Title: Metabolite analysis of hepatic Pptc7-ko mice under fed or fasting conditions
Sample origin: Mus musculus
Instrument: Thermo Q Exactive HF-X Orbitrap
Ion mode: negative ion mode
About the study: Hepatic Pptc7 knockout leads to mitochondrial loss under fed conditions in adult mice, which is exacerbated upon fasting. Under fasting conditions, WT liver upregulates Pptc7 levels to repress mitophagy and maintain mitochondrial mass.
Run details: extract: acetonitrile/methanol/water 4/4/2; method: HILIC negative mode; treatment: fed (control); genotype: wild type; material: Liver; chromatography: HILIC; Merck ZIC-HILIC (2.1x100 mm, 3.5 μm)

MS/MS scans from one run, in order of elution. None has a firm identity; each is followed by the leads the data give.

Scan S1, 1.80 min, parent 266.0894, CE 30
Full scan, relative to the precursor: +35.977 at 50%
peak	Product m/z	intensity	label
1	74.0236	0.02
2	134.0462	1.00	C5H4N5-
3	203.8685	0.01
4	266.0893	0.23	precursor
Call: [M-H]- of C10H13N5O4; probably Adenosine, Nc1ncnc2c1ncn2C1OC(CO)C(O)C1O or a near isomer. (p = 0.70).
Ranked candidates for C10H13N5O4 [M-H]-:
Adenosine, Nc1ncnc2c1ncn2C1OC(CO)C(O)C1O 48%
Nc1nncc2c1ncn2C1OC(CO)C(O)C1O 4%
none of these 48%

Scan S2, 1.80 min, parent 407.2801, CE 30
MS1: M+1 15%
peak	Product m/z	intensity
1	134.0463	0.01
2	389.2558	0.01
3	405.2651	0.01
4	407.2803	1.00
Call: Tentative composition C24H39O5-. A better scan would help confirm this.

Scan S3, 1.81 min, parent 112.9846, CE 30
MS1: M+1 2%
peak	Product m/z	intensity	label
1	68.9947	1.00	CF3-
2	95.9513	0.02
3	112.9844	0.08	precursor
Call: [M-H]- of C2HF3O2, probably Trifluoroacetic acid, O=C(O)C(F)(F)F. Class: Carboxylic acids and derivatives. A better scan would help confirm this. (p = 0.77).
Ranked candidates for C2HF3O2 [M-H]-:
Trifluoroacetic acid, O=C(O)C(F)(F)F 77%
none of these 23%

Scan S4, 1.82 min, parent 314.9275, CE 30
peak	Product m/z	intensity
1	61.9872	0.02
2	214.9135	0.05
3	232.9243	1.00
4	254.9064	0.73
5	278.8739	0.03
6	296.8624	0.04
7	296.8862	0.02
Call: Reads as inorganic or metal-containing ion. (p = 0.80)

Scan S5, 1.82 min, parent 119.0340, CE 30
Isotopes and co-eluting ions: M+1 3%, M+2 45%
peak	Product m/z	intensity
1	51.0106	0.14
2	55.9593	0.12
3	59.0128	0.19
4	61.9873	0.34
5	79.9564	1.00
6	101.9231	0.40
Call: Tentative composition C4H7O4-. This ion alone may not settle the call.

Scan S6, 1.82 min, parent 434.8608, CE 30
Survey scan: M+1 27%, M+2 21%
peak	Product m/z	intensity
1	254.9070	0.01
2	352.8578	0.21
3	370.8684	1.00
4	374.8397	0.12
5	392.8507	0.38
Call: Reads as inorganic or metal-containing ion. (p = 0.80)

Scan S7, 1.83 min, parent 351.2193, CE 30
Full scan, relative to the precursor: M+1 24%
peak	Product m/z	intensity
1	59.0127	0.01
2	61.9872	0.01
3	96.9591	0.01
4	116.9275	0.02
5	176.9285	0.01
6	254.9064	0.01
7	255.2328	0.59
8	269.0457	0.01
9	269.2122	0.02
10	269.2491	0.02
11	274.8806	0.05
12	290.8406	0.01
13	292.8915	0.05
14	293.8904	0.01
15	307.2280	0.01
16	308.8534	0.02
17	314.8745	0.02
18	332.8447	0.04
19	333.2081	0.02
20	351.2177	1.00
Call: Tentative composition C20H31O5-. A better scan would help confirm this.

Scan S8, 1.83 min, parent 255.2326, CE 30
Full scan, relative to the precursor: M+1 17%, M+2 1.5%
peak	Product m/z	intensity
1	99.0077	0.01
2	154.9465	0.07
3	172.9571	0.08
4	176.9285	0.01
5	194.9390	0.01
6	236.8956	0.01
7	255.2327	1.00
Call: C16H31O2-; most likely C16H32O2 as [M-H]-. No structure assigned.

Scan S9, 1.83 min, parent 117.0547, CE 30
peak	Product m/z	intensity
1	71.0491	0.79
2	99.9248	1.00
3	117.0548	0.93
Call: Ion formula C5H9O3-; adduct and structure open. A better scan would help confirm this. The spectrum may be mixed.

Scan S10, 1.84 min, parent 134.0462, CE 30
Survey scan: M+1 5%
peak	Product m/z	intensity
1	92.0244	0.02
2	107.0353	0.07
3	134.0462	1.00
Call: Reads as inorganic or metal-containing ion. A better scan would help confirm this. (p = 0.78)

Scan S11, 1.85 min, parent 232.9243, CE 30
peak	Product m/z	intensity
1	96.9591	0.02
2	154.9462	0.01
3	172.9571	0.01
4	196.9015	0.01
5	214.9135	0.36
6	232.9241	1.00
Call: Reads as inorganic or metal-containing ion. (p = 0.80)

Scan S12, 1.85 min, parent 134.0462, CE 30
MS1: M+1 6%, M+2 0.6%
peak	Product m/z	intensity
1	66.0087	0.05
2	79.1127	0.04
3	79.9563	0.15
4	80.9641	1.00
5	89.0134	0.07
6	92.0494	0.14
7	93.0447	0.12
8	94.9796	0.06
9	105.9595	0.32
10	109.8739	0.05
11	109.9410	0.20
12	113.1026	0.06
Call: Reads as inorganic or metal-containing ion. (p = 0.80)

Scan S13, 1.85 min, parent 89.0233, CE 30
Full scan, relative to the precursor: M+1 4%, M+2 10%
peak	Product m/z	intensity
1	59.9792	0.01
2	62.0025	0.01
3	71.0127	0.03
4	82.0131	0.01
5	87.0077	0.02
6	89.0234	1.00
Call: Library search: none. No confident formula. Losses from the precursor: H2O to 71.0127.

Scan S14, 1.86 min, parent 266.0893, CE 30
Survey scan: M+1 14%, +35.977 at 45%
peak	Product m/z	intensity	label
1	74.0236	0.01
2	134.0462	1.00	C5H4N5-
3	266.0894	0.23	precursor
Call: [M-H]- of C10H13N5O4; probably Adenosine, Nc1ncnc2c1ncn2C1OC(CO)C(O)C1O or a near isomer. (p = 0.70).
Ranked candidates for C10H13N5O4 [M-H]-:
Adenosine, Nc1ncnc2c1ncn2C1OC(CO)C(O)C1O 48%
Nc1nncc2c1ncn2C1OC(CO)C(O)C1O 4%
none of these 48%

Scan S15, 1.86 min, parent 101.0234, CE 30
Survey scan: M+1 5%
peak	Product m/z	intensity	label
1	57.0335	0.10	C3H5O-
2	66.0045	0.05
3	73.0284	0.09	C3H5O2-
4	75.0520	0.05
5	101.0234	1.00	precursor
Call: Tentative composition C4H5O3-. A better scan would help confirm this. (p = 0.87)

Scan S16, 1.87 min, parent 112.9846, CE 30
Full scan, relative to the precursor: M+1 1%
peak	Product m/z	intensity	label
1	68.9947	1.00	CF3-
2	85.0285	0.01
3	95.9513	0.02
4	112.9844	0.07	precursor
Call: Tentatively Trifluoroacetic acid, O=C(O)C(F)(F)F or a related isomer (C2HF3O2, [M-H]-). Class: Carboxylic acids and derivatives. (p = 0.52).
Ranked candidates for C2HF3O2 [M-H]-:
Trifluoroacetic acid, O=C(O)C(F)(F)F 49%
none of these 51%

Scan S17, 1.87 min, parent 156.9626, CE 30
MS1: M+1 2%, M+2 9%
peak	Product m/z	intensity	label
1	59.0127	0.11	C2H3O2-
2	74.9899	0.01
3	77.0056	0.20	C2H5OS-
4	79.9562	0.04
5	80.9170	0.01
6	80.9641	0.51	HO3S-
7	93.0005	0.14	C2H5O2S-
8	96.9590	0.03	HO4S-
9	112.9214	0.01
10	113.0597	0.01
11	114.9356	0.01
12	156.9626	1.00	precursor
Call: [M-H]- of C2H6O4S2; best candidate, uncertain: 1-hydroxy-2-sulfosulfanylethane, O=S(=O)(O)SCCO. Class: Organic sulfuric acids and derivatives. (p = 0.68).
Ranked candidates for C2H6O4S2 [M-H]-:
1-hydroxy-2-sulfosulfanylethane, O=S(=O)(O)SCCO 68%
sulfosulfanyloxyethane, CCOSS(=O)(=O)O 6%
none of these 26%

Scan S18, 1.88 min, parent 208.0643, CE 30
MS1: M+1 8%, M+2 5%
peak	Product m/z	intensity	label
1	95.9334	0.01
2	96.9590	0.09	HO4S-
3	116.9334	0.01
4	166.0613	0.04
5	208.0642	1.00	precursor
Call: Tentative composition C7H14NO4S-. (p = 0.59)

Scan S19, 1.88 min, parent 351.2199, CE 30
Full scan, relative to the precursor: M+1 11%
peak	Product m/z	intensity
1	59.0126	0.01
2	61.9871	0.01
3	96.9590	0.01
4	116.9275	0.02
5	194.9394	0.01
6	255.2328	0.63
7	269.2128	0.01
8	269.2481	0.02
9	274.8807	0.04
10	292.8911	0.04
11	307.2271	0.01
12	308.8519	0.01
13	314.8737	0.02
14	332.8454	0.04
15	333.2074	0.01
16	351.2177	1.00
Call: Tentative composition C20H31O5-. A better scan would help confirm this.
